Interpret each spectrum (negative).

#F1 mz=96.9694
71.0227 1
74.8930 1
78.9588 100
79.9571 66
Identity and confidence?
Likely inorganic or metal-containing ion. Estimated probability 0.65. The spectrum may be mixed. tR 3.7 min. Collision energy 35.

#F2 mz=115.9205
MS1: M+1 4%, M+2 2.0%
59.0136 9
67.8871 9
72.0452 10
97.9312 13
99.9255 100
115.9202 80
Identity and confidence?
Unknown. tR 3.7 min. Collision energy 35.

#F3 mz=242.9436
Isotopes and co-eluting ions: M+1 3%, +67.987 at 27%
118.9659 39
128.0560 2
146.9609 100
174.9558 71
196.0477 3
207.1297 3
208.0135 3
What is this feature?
Likely inorganic or metal-containing ion. A better scan would help confirm this. Estimated probability 0.78. tR 3.7 min. Collision energy 35.

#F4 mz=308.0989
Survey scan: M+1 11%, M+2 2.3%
50.0676 3
50.0691 3
87.0085 100 C3H3O3-
98.0609 15 C5H8NO-
146.9185 3
170.0457 15 C7H8NO4-
281.0696 4
What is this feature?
Tentatively N-acetylneuraminate, CC(=O)NC1C(O)CC(O)(C(=O)O)OC1C(O)C(O)CO (C11H19NO9, [M-H]-). Class: Organooxygen compounds. Estimated probability 0.53. tR 3.7 min. Collision energy 35.
Candidates for C11H19NO9 [M-H]-, with the chance of each: 0.53 N-acetylneuraminate, CC(=O)NC1C(O)CC(O)(C(=O)O)OC1C(O)C(O)CO | 0.08 Aceneuramic acid, CC(=O)NC(C(O)CC(=O)C(=O)O)C(O)C(O)C(O)CO | 0.39 none of these

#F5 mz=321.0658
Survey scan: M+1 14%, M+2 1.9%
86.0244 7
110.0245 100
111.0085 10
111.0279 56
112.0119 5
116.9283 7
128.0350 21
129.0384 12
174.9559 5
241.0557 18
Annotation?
Ion C11H14NO10-, likely [M-H]- of C11H15NO10; structure open. Class: Carboxylic acids and derivatives. The selected precursor is its M+1 isotope peak. Estimated probability 0.93. tR 3.7 min. Collision energy 35.

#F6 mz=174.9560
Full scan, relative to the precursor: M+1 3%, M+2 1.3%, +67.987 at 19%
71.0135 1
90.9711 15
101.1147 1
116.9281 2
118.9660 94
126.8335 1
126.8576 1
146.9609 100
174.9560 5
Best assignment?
Probably not a sample metabolite as such: calcium adduct ion, CaC3H3O6-. Estimated probability 0.89. tR 3.8 min. Collision energy 35.

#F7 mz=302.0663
57.9755 12
101.9407 9
110.0245 100 C5H4NO2-
128.0354 20 C5H6NO3-
135.0311 17 C5H3N4O-
149.9674 10
149.9752 14
149.9833 15
149.9909 15
267.0738 12
Which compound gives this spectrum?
Ion C10H13ClN5O4-, likely [M+Cl]- of C10H13N5O4; structure open. Another ion of the same compound would help confirm this. Estimated probability 0.74. The spectrum may be mixed. tR 3.8 min. Collision energy 35.

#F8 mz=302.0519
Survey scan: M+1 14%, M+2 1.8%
57.9754 15
101.9408 12
110.0245 100 C5H4NO2-
128.0352 15 C5H6NO3-
135.0309 18
145.8669 7
145.9303 9
174.8236 7
215.7968 8
240.0513 12 C10H10NO6- (loss of CH2O3)
Annotation?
Ion formula probably C11H12NO9-. Estimated probability 0.67. tR 3.8 min. Collision energy 35.

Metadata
Source: Homo sapiens
Acquired on: Thermo Fusion Tribrid Orbitrap
Treatment: before FMT-AID
Material: colon biopsy
Clinical group: ulcerative colitis
Sample metadata: factor: Pre-FMT; sample source: Biopsy; chromatography: Reversed phase; ACQUITY UPLC CSH C18 (100 x 1 mm, 1.7 um)
Dataset: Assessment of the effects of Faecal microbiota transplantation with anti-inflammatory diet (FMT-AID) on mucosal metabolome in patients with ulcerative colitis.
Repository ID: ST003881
